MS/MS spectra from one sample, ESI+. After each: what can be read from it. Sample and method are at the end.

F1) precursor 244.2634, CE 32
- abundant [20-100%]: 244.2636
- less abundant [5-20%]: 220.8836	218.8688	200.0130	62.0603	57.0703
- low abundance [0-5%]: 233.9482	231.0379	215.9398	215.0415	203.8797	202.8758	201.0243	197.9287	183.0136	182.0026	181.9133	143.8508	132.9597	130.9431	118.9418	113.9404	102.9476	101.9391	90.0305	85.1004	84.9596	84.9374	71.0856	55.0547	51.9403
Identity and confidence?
C15H34NO+; most likely C15H33NO as [M+H]+. No structure assigned. The spectrum may be mixed. Elutes at 900 s.

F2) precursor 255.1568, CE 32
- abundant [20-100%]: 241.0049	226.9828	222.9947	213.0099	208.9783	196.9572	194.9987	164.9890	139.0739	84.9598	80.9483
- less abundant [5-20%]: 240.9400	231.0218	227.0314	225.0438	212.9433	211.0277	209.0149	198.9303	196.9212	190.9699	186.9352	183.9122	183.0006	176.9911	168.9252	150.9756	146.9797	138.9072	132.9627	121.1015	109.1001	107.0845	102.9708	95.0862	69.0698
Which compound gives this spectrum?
Low-mass fragments fit 69.0698 C5H9+. The spectrum may be mixed. Elutes at 898 s.

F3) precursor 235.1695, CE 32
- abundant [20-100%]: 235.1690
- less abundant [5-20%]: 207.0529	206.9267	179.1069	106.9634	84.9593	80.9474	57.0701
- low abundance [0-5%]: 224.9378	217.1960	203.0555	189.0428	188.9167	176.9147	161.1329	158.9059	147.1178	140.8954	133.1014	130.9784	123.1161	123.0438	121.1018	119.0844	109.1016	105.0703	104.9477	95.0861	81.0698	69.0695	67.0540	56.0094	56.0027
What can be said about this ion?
Mass differences fit C4H8 to 179.1069. The ion is C15H23O2+. May be an in-source fragment. The spectrum may be mixed. Elutes at 898 s.

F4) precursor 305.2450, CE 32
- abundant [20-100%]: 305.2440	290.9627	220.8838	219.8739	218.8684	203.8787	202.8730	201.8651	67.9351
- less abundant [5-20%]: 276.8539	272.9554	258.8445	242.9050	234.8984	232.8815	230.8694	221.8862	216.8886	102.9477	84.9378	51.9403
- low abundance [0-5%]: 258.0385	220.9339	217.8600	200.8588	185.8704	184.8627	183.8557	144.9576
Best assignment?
The ion is C18H34NaO2+. Another ion of the same compound would help confirm this. Some main peaks are unassigned, so the spectrum may be mixed. The spectrum may be mixed. Elutes at 898 s.

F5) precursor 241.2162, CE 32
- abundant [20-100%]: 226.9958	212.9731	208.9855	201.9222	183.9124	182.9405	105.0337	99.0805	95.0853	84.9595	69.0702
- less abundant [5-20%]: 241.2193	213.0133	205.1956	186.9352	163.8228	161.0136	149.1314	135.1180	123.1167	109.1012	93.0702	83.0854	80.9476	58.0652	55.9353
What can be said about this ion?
C15H29O2+; most likely C15H28O2 as [M+H]+. No structure assigned. Some main peaks are unassigned, so the spectrum may be mixed. The spectrum may be mixed. Elutes at 900 s.

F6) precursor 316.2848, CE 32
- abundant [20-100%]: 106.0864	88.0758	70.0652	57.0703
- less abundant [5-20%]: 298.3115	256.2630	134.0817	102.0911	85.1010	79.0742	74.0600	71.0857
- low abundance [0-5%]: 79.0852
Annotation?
C18H38NO3+; most likely C18H37NO3 as [M+H]+. No structure assigned. The spectrum may be mixed. Elutes at 900 s.
Chance of each structure for C18H37NO3 [M+H]+: N,N-bis(2-hydroxyethyl)tetradecanamide, CCCCCCCCCCCCCC(=O)N(CCO)CCO 25%; something else 75%

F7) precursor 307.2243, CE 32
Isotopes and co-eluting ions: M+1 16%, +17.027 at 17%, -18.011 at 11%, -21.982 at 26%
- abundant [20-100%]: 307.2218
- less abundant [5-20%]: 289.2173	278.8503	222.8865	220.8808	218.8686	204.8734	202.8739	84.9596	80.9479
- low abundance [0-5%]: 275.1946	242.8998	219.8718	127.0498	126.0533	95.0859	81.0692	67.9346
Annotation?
Low-mass fragments fit 95.0859 C7H11+. Elutes at 898 s.

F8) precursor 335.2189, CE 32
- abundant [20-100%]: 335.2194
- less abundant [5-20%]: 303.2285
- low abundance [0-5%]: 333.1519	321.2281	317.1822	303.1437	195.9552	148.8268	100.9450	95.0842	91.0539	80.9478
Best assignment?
The ion is C18H32NaO4+. Another ion of the same compound would help confirm this. The spectrum may be mixed. Elutes at 901 s.

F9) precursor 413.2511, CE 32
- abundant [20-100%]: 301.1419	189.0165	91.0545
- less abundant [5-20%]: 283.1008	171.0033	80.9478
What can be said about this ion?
Low-mass fragments fit 91.0545 C7H7+. Often a marker: 91.0545 (benzyl or tropylium); isomers are possible. The spectrum may be mixed. Elutes at 898 s.

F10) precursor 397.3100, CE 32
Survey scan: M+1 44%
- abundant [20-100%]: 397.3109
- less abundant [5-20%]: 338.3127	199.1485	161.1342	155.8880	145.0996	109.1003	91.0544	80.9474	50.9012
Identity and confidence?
The ion is C27H41O2+. This scan alone may not settle the call. Elutes at 900 s.

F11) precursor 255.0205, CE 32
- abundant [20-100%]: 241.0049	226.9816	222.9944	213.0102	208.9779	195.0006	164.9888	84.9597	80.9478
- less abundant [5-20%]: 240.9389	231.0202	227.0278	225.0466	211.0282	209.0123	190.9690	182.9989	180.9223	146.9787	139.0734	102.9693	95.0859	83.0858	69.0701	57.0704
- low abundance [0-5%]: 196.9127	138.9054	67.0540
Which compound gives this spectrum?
Reads as calcium adduct ion (CaC6H15O6S+). The spectrum may be mixed. Elutes at 899 s.

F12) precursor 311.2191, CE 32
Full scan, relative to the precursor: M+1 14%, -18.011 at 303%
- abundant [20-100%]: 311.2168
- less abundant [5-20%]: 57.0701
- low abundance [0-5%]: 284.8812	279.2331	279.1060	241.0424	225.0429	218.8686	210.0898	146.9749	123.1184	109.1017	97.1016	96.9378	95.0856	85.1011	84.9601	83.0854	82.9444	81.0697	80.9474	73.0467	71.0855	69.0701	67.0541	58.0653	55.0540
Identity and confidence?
Low-mass fragments fit 95.0856 C7H11+, 81.0697 C6H9+, 71.0855 C5H11+, 69.0701 C5H9+, 57.0701 C4H9+. Elutes at 898 s.

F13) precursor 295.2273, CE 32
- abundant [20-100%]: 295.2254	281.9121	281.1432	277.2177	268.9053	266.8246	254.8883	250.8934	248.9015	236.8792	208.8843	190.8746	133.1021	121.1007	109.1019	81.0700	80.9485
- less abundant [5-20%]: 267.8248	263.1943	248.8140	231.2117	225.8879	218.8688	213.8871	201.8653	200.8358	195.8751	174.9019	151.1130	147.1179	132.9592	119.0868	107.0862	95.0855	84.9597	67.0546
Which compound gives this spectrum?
Mass differences fit H2O to 277.2177. Best ion formula, uncertain: C18H31O3+. Some main peaks are unassigned, so the spectrum may be mixed. The spectrum may be mixed. Elutes at 899 s.

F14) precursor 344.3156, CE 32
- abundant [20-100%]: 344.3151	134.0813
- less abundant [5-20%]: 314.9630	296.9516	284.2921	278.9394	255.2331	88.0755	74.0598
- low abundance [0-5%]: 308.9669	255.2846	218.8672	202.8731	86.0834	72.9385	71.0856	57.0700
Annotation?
The ion is C20H42NO3+. The spectrum may be mixed. Elutes at 899 s.

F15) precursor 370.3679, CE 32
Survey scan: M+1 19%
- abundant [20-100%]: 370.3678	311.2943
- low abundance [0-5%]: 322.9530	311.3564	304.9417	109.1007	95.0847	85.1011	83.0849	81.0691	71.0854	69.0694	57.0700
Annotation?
Mass differences fit C3H9N to 311.2943. Likely Choline stearate, CCCCCCCCCCCCCCCCCC(=O)OCC[N+](C)(C)C or a close isomer (C23H48NO2, [M]+). Class: Organonitrogen compounds. Elutes at 901 s.
Chance of each structure for C23H48NO2 [M]+: Choline stearate, CCCCCCCCCCCCCCCCCC(=O)OCC[N+](C)(C)C 79%; something else 21%

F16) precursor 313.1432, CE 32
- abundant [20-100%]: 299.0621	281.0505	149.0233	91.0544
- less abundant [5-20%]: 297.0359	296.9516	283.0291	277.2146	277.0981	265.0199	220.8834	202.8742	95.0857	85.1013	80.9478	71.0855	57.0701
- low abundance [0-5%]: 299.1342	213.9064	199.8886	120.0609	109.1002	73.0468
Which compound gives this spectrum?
Low-mass fragments fit 95.0857 C7H11+, 91.0544 C7H7+, 85.1013 C6H13+, 71.0855 C5H11+, 57.0701 C4H9+. Often a marker: 91.0544 (benzyl or tropylium); isomers are possible. The spectrum may be mixed. Elutes at 900 s.

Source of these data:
Sample origin: Homo sapiens
MS platform: Thermo Q Exactive HF-X Orbitrap
Run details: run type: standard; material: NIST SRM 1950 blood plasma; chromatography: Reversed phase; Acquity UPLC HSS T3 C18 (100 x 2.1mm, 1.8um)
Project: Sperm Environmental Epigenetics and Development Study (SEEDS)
